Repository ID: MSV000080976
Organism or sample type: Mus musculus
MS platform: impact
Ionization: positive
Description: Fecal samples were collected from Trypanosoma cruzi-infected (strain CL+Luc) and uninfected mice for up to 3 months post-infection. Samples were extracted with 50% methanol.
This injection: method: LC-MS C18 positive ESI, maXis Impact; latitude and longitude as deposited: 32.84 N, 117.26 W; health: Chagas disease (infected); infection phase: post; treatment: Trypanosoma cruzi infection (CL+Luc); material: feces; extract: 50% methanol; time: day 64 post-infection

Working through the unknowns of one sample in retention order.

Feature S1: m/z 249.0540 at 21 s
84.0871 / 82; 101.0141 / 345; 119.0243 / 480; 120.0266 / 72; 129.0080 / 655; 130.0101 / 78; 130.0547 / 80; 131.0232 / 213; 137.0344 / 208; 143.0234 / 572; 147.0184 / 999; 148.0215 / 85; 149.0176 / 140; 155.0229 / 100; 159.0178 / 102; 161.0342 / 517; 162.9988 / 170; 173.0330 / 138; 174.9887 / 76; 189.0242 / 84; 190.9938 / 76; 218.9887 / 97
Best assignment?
Reads as calcium adduct ion (CaC11H14N2Cl+).

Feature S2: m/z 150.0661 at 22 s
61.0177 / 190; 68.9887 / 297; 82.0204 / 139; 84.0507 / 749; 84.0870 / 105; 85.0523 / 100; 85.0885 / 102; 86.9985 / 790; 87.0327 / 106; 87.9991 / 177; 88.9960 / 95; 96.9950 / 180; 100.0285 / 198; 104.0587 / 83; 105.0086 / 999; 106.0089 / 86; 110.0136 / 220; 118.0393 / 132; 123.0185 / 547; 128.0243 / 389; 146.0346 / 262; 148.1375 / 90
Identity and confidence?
Precursor loses CH4O to 118.0393, C2H7N to 105.0086. No confident formula. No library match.

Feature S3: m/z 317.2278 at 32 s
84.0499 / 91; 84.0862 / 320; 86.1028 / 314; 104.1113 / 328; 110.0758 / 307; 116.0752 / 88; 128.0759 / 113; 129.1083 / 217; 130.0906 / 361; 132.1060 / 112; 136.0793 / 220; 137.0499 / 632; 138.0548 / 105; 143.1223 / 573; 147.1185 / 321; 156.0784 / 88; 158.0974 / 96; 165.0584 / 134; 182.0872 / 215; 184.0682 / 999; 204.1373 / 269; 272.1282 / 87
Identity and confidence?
Low-mass fragments fit 147.1185 C11H15+. No confident formula. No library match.

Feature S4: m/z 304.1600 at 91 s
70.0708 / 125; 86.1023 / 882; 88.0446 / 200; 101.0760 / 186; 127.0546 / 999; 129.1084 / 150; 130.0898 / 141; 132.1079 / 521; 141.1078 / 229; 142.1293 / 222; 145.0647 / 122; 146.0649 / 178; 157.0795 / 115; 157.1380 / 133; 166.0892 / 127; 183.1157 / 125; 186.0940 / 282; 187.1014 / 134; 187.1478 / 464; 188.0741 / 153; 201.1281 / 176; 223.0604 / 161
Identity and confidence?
No confident formula. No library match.

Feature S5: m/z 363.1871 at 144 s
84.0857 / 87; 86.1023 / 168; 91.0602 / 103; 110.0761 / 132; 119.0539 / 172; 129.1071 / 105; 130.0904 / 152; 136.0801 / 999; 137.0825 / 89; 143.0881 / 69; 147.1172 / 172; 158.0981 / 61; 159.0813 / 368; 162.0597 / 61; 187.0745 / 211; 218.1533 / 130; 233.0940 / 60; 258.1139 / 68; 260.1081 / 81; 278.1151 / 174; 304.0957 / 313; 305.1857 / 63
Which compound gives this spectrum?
Low-mass fragments fit 158.0981 C11H12N+. No confident formula. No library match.

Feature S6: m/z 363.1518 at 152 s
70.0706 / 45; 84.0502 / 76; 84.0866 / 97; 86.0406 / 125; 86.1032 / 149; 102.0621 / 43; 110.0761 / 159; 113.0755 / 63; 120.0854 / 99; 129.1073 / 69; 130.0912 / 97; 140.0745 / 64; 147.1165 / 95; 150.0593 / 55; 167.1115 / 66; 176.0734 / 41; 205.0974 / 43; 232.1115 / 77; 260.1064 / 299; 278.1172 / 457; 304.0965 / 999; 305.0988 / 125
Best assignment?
Tentative composition C16H24N2NaO6+. This ion alone may not settle the call. Some main peaks are unassigned, so the spectrum may be mixed.

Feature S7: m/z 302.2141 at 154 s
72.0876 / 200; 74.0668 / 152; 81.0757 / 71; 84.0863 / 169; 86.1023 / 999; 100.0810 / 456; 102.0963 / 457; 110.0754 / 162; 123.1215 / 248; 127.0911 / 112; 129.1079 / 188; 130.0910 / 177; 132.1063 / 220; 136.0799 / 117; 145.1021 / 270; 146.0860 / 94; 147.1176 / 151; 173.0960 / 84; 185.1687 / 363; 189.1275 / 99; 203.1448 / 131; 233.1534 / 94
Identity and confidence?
Low-mass fragments fit 147.1176 C11H15+, 145.1021 C11H13+. No confident formula. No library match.

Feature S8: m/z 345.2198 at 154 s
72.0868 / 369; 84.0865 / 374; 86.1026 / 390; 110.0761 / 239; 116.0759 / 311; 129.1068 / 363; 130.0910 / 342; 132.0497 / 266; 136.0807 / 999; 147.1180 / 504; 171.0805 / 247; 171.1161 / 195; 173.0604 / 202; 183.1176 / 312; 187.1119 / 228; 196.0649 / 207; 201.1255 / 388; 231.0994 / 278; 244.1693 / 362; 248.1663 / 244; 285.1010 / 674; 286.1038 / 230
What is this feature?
Low-mass fragments fit 147.1180 C11H15+. No confident formula. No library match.
